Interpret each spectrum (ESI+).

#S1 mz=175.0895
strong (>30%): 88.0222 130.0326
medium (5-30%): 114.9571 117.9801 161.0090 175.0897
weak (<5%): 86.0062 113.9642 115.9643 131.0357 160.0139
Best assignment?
Likely formula C7H14N2OS ([M+H]+, ion C7H15N2OS+). Confidence 0.89. Eluted at 23.2 min. CE 30.
Annotated peaks: 88.0222 = C3H6NS+ (loss of C4H9NO); 130.0326 = C5H8NOS+ (loss of C2H7N); 175.0897 = precursor
Possible structures for C7H14N2OS [M+H]+ (probability): N,N-dimethylmorpholine-4-carbothioamide, CN(C)C(=S)N1CCOCC1, p=0.36; not listed, p=0.64

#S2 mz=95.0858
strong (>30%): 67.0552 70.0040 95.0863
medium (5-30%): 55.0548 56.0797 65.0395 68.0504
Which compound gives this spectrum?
Mass differences fit C2H4 to 67.0552. Small ions: 55.0548 C4H7+. Eluted at 23.2 min. CE 30.

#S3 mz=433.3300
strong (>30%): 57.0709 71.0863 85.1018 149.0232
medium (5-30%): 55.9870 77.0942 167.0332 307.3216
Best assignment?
Likely formula C27H44O4 ([M+H]+, ion C27H45O4+). Confidence 0.92. Eluted at 23.2 min. CE 30.
Annotated peaks: 57.0709 = C4H9+; 71.0863 = C5H11+; 85.1018 = C6H13+; 149.0232 = C8H5O3+
Possible structures for C27H44O4 [M+H]+ (probability): CC(C)CCCCCCCOC(=O)c1ccccc1C(=O)OCCCCCCC(C)C, p=0.14; 2-O-decyl 1-O-nonyl benzene-1,2-dicarboxylate, CCCCCCCCCCOC(=O)c1ccccc1C(=O)OCCCCCCCCC, p=0.09; not listed, p=0.77

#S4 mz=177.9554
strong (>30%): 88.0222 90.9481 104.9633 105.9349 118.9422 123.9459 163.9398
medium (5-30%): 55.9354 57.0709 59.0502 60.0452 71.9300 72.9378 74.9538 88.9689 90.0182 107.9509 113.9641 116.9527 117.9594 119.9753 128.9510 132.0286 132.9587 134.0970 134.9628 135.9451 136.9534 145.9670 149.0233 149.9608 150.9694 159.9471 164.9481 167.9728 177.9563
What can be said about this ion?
Reads as inorganic or metal-containing ion. Confidence 0.80. Eluted at 23.0 min. CE 30.

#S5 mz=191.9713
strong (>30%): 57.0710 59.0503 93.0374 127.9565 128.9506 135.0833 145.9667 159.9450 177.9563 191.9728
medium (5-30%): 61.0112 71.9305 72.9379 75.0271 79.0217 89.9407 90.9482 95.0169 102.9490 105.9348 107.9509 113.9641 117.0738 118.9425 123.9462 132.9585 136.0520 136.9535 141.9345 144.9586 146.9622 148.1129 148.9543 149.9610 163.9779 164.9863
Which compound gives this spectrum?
Reads as inorganic or metal-containing ion. Confidence 0.80. Eluted at 23.1 min. CE 30.

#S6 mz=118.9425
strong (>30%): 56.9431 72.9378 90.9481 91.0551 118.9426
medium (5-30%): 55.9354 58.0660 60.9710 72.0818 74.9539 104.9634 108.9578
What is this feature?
Reads as iron adduct ion (FeCH3O3+). Confidence 0.97. Eluted at 23.0 min. CE 30.

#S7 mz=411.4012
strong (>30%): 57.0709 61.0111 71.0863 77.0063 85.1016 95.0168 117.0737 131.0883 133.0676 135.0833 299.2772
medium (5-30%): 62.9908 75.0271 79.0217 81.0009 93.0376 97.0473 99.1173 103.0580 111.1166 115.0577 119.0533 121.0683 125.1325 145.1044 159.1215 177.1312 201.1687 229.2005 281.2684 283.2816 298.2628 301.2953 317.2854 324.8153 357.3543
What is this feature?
Small ions: 125.1325 C9H17+, 99.1173 C7H15+, 85.1016 C6H13+, 71.0863 C5H11+. Eluted at 23.0 min. CE 30.

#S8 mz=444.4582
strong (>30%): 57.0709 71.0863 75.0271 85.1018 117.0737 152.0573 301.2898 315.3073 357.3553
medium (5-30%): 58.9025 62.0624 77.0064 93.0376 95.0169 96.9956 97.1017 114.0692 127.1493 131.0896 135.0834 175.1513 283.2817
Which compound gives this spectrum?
Small ions: 97.1017 C7H13+, 85.1018 C6H13+, 71.0863 C5H11+. Eluted at 23.0 min. CE 30.

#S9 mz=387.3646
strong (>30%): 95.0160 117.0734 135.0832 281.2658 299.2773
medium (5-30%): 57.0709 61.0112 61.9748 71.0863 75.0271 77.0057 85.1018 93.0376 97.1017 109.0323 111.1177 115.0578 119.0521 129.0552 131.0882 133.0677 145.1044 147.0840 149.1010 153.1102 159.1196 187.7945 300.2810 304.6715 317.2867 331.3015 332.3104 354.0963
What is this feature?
Small ions: 129.0552 C6H9O3+, 111.1177 C8H15+, 97.1017 C7H13+, 85.1018 C6H13+, 71.0863 C5H11+. Eluted at 23.4 min. CE 30.

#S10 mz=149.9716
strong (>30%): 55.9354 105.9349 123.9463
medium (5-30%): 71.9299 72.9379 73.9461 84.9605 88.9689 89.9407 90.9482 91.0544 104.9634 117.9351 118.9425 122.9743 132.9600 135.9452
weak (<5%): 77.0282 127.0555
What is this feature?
Reads as inorganic or metal-containing ion. Confidence 0.80. Eluted at 23.0 min. CE 30.

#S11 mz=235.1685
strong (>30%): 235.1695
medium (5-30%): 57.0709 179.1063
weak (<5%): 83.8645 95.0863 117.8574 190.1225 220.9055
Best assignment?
Tentatively 3,5-Ditert-butyl-4-hydroxybenzaldehyde, CC(C)(C)c1cc(C=O)cc(C(C)(C)C)c1O (C15H22O2, [M+H]+). This scan alone may not settle the call. Confidence 0.68. Eluted at 23.3 min. CE 30.
Annotated peaks: 57.0709 = C4H9+ (loss of C11H14O2); 95.0863 = C7H11+ (loss of C8H12O2); 179.1063 = C11H15O2+ (loss of C4H8); 235.1695 = precursor
Possible structures for C15H22O2 [M+H]+ (probability): 3,5-Ditert-butyl-4-hydroxybenzaldehyde, CC(C)(C)c1cc(C=O)cc(C(C)(C)C)c1O, p=0.68; 3,5-Di-tert-butylsalicylaldehyde, CC(C)(C)c1cc(C=O)c(O)c(C(C)(C)C)c1, p=0.12; not listed, p=0.20

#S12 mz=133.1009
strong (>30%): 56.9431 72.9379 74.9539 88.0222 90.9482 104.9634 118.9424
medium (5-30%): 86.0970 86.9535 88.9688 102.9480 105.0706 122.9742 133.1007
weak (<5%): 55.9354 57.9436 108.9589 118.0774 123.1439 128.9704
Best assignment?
Reads as inorganic or metal-containing ion. Confidence 0.80. Eluted at 23.0 min. CE 30.

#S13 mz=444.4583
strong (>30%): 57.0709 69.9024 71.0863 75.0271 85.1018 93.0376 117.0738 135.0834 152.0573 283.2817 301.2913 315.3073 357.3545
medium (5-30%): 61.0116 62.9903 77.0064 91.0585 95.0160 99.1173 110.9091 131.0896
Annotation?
Small ions: 99.1173 C7H15+, 85.1018 C6H13+, 71.0863 C5H11+. Eluted at 23.4 min. CE 30.

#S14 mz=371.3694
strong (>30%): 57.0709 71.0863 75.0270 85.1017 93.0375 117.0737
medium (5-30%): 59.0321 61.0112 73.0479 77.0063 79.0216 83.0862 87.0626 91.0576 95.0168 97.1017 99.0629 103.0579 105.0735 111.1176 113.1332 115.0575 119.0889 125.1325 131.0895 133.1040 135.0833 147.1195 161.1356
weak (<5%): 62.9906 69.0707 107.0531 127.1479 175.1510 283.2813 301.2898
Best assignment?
Small ions: 125.1325 C9H17+, 113.1332 C8H17+, 111.1176 C8H15+, 97.1017 C7H13+, 85.1017 C6H13+, 83.0862 C6H11+, 71.0863 C5H11+. Eluted at 23.3 min. CE 30.

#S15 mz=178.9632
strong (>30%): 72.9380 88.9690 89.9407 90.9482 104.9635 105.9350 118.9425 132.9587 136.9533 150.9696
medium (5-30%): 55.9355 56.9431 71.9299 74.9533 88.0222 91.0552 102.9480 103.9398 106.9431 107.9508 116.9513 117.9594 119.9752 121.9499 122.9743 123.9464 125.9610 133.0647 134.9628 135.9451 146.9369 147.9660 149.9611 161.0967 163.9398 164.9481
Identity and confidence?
Reads as inorganic or metal-containing ion. Confidence 0.80. Eluted at 23.2 min. CE 30.

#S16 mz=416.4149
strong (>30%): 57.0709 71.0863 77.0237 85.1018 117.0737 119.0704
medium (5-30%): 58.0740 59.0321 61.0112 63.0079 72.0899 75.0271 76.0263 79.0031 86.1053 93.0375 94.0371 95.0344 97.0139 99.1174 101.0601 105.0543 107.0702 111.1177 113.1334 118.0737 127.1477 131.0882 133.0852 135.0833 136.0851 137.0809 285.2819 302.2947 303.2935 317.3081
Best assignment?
Small ions: 119.0704 C5H11O3+, 113.1334 C8H17+, 111.1177 C8H15+, 107.0702 C4H11O3+, 101.0601 C5H9O2+, 99.1174 C7H15+, 85.1018 C6H13+, 77.0237 C2H5O3+, 71.0863 C5H11+. Eluted at 23.4 min. CE 30.

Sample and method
Source: Homo sapiens
Mass spectrometer: Agilent 6545 QTOF
Material: breast cancer cells
Strain: MDA-MB-231
Genotype: KDM2B knockdown (shKDM2B)
Extract: 80% methanol
Run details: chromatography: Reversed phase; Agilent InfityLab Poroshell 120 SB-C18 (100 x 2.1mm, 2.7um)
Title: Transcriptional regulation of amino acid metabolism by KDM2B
